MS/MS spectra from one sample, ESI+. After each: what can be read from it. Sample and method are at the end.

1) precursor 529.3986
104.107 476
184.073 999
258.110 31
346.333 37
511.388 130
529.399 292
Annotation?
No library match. Formula candidates: C25H58N2O7P+, score 0.21. Mass differences fit H2O to 511.388. Fragments with one fitting formula: 104.107 C5H14NO+. Possible markers: 104.107 (choline). tR 465 s.

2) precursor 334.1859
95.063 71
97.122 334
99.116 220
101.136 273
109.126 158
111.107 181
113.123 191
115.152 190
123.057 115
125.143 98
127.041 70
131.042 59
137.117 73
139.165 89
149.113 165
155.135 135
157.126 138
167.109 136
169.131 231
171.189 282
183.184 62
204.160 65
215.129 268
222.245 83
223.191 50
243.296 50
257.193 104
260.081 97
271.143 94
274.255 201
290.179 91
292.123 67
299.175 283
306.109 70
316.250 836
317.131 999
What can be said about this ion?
The ion is C15H28NO7+. This scan alone may not settle the call. tR 448 s.

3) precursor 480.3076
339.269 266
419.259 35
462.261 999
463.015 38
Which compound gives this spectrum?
The ion is C23H47NO7P+. This scan alone may not settle the call. Some main peaks are unassigned, so the spectrum may be mixed. tR 485 s.

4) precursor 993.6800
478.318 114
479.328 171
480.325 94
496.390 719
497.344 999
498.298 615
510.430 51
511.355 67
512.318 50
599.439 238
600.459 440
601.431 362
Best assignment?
Ion formula probably C48H101N2O14P2+. The selected precursor is its M+2 isotope peak. tR 456 s.

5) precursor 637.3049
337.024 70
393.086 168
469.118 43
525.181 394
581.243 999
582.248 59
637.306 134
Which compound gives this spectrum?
Ion formula probably C33H51O8P2+. This ion alone may not settle the call. tR 473 s.
Annotated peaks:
  637.306: C33H51O8P2+ precursor
  581.243: C29H43O8P2+
  525.181: C25H35O8P2+
  469.118: C21H27O8P2+
  393.086: C15H23O8P2+
  337.024: C11H15O8P2+

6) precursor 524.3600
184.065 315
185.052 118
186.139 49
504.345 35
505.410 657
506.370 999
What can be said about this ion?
Ion formula probably C26H53NO7P+. The selected precursor is its M+2 isotope peak. tR 468 s.

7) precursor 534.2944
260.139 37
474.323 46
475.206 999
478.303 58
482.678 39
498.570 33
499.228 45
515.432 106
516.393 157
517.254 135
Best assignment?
The ion is C24H50KNO7P+. This scan alone may not settle the call. tR 461 s.

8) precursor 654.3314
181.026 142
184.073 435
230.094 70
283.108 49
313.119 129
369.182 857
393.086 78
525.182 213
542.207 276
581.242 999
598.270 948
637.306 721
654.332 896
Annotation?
Ion formula probably C33H54NO8P2+. This scan alone may not settle the call. tR 474 s.
Annotated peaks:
  654.332: C33H54NO8P2+ precursor
  637.306: C33H51O8P2+
  598.270: C29H46NO8P2+
  581.242: C29H43O8P2+
  542.207: C25H38NO8P2+
  525.182: C25H35O8P2+
  393.086: C15H23O8P2+
  369.182: C19H30O5P+
  313.119: C15H22O5P+
  283.108: C14H20O4P+
  230.094: C10H17NO3P+
  184.073: C5H15NO4P+
  181.026: C5H10O5P+

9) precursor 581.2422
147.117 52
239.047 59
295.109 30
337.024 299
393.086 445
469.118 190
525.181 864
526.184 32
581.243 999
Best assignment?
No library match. No confident formula. Mass differences fit C4H8 to 525.181. Fragments with one fitting formula: 147.117 C11H15+. tR 477 s.

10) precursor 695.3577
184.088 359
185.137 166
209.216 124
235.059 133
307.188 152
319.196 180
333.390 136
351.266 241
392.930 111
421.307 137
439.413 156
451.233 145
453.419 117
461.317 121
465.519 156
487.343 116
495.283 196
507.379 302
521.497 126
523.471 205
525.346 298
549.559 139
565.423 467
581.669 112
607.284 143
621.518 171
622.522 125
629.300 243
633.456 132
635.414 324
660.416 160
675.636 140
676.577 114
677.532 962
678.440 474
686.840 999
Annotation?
Ion formula probably C35H57N2O8P2+. This ion alone may not settle the call. tR 484 s.

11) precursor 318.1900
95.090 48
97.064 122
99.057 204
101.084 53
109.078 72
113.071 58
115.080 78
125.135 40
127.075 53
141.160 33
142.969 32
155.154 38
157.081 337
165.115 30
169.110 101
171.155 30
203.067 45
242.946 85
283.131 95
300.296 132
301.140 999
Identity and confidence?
The ion is C15H28NO6+. This scan alone may not settle the call. Some main peaks are unassigned, so the spectrum may be mixed. tR 442 s.

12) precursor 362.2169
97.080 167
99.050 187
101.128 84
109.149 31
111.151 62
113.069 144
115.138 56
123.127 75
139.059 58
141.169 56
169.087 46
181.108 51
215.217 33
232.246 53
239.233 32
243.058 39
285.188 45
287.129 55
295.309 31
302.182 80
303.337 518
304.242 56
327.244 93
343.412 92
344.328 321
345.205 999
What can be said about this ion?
The ion is C17H32NO7+. This scan alone may not settle the call. tR 490 s.

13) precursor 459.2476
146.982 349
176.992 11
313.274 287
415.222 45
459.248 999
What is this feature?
Tentatively C=COP(=O)(O)OCC(O)COC(=O)CCCCCCCCCCCCCCC or a related isomer (C21H41O7P, [M+Na]+). Class: Glycerophospholipids. tR 453 s.
Annotated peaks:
  459.248: C21H41NaO7P+ precursor
  313.274: C19H37O3+
  146.982: C2H5NaO4P+
Structure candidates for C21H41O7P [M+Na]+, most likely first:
  C=COP(=O)(O)OCC(O)COC(=O)CCCCCCCCCCCCCCC (0.25)
  CCCCCCCCCCCCCCCC(=O)OCC(O)COP1(=O)OCCO1 (in silico) (0.10)
  other (0.65)

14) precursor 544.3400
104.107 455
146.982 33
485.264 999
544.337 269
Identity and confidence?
Probably LPC 20:4, C28H50NO7P, as [M+H]+. tR 467 s.
Annotated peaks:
  544.337: C28H51NO7P+ precursor
  485.264: C25H42O7P+
  104.107: C5H14NO+

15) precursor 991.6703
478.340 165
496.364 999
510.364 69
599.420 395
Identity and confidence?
The ion is C48H101N2O14P2+. This scan alone may not settle the call. tR 453 s.
Annotated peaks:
  599.420: C30H65O7P2+
  496.364: C28H50NO6+

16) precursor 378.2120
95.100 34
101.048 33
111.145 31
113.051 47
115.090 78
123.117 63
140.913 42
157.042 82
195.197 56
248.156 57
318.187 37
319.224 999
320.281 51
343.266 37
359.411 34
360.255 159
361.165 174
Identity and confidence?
Ion formula probably C17H32NO8+. This scan alone may not settle the call. Some main peaks are unassigned, so the spectrum may be mixed. tR 489 s.

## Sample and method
Source: Homo sapiens
Mass spectrometer: LTQ Velos ETD
Preparation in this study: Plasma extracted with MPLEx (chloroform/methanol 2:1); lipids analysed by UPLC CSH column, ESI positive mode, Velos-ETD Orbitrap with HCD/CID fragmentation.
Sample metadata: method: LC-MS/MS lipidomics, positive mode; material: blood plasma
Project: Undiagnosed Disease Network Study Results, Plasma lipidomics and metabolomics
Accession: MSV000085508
